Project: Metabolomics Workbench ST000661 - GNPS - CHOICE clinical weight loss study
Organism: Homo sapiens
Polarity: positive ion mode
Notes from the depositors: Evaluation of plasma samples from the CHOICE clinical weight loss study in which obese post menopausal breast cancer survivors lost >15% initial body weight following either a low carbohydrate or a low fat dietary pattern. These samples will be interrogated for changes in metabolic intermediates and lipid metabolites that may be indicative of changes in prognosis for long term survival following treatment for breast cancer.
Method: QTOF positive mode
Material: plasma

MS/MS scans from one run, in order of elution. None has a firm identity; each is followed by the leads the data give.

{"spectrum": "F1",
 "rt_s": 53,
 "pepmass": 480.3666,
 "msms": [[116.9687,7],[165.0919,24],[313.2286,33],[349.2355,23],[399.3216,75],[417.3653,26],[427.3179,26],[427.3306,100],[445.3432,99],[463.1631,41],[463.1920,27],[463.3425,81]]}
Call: Mass differences fit NH3 to 463.3425. Tentative composition C28H50NO5+.

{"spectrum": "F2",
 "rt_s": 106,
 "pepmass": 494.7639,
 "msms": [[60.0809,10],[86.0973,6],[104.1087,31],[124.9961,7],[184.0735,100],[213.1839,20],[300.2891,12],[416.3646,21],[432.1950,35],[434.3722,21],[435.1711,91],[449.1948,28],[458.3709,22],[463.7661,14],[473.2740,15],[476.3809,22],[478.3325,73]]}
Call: Small ions: 86.0973 C5H12N+, 60.0809 C3H10N+.

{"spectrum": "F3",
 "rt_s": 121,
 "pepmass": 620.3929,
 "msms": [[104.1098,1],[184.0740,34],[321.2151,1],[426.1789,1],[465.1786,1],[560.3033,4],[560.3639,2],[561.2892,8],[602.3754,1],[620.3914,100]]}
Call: Tentative composition C31H59NO9P+. This scan alone may not settle the call. Confidence 0.83.

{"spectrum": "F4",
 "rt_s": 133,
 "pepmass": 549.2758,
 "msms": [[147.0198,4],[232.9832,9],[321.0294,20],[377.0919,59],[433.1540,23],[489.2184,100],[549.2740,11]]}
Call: Tentative composition C35H37N2O4+. Confidence 0.64.
Possible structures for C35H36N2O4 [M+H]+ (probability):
  13% CCCCN(CCC(C)O)c1ccc2c(c1)Oc1cc(C)c(Nc3ccccc3)cc1C21OC(=O)c2ccccc21 (in silico)
  87% other

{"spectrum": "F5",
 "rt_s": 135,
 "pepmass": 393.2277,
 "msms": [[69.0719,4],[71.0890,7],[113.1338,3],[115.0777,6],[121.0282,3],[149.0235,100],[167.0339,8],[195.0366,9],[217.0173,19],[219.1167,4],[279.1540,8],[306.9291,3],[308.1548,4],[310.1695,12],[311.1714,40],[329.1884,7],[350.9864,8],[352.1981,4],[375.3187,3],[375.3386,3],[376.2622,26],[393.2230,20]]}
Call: Tentative composition C22H33O6+. This scan alone may not settle the call. Confidence 0.79.

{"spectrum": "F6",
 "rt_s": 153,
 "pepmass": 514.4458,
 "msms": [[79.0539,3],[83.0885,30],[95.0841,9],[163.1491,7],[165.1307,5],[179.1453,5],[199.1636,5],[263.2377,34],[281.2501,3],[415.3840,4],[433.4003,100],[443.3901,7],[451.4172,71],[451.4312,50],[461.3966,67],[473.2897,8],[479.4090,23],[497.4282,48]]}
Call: Mass differences fit H2O + NH3 to 479.4090. Small ions: 163.1491 C12H19+.

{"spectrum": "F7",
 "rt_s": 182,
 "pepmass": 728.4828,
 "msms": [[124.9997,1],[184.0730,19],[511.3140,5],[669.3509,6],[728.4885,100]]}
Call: C39H71NO9P+; most likely C39H70NO9P as [M+H]+. No structure assigned. Confidence 0.74.

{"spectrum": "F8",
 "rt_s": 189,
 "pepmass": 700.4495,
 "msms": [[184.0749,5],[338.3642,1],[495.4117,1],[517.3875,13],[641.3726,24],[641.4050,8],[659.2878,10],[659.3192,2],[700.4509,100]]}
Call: Tentative composition C35H68NNaO9P+.

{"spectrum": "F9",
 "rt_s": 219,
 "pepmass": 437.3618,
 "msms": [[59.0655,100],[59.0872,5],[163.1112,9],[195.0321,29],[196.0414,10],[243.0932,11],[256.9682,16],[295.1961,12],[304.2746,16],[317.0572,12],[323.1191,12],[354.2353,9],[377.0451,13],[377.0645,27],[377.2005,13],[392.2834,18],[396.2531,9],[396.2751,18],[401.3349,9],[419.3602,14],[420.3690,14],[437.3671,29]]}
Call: Composition C27H49O4+; not identified further. This scan alone may not settle the call.

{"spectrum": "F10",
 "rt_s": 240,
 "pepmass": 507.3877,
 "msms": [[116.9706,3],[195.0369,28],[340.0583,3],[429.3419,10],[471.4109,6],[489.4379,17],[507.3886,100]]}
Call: Mass differences fit HCl to 471.4109, C6H6 to 429.3419.

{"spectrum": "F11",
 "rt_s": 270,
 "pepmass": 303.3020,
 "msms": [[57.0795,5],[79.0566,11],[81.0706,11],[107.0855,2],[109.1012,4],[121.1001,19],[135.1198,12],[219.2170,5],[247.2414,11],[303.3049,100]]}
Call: Mass differences fit C4H8 to 247.2414. Tentative composition C22H39+. This scan alone may not settle the call.

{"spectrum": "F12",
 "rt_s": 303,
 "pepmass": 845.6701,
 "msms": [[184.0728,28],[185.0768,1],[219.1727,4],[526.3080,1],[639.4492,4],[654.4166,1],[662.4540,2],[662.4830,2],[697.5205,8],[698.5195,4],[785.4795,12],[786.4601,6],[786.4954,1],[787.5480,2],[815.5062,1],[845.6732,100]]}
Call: Tentative composition C47H94N2O8P+. This scan alone may not settle the call.

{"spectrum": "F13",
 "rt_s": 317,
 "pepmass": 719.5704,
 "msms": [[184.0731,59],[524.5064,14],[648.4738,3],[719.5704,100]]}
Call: Tentative composition C39H80N2O7P+. This ion alone may not settle the call. Confidence 0.64.

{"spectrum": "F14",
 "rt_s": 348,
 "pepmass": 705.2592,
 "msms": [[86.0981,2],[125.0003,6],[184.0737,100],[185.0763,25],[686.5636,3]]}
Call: Tentative formulas, best first: C35H40F3N2O10+ (score 0.81, explains 74%). If right, neutral C35H39F3N2O10, [M+H]+.

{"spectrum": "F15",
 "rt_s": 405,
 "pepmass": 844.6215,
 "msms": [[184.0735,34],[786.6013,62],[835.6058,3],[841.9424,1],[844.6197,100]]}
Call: Tentative composition C48H88NNaO7P+. This scan alone may not settle the call.

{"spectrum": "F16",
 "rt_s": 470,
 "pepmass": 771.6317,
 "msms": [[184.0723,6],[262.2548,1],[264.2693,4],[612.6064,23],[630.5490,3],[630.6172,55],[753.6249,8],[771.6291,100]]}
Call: Mass differences fit H2O to 753.6249, C2H8NO4P to 630.6172.

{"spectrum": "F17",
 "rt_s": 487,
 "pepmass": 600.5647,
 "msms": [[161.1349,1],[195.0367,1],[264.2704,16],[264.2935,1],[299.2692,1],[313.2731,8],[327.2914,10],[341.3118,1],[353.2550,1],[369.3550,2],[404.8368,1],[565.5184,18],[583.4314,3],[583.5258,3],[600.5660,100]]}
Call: Tentative composition C38H75NNaO2+. This ion alone may not settle the call.

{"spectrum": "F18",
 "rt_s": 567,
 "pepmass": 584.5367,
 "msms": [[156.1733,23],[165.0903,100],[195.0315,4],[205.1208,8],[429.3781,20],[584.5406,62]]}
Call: Tentative formulas, best first: C39H70NO2+ (score 0.18, explains 52%).

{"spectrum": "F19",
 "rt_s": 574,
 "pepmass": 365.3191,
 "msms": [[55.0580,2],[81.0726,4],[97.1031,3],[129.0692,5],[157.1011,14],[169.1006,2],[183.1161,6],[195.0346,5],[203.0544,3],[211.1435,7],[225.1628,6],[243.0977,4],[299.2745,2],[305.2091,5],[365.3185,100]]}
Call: Tentative composition C27H41+. Confidence 0.56.

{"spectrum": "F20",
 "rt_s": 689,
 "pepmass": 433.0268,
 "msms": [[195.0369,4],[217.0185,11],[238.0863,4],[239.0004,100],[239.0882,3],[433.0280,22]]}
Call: Tentative formulas, best first: C11H16N4NaO9P2+ (score 0.10, explains 100%).

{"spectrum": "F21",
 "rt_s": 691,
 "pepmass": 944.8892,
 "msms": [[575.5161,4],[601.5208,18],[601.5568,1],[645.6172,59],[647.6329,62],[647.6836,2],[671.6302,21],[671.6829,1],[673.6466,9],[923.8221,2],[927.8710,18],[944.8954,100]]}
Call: Tentative composition C61H116NO5+.
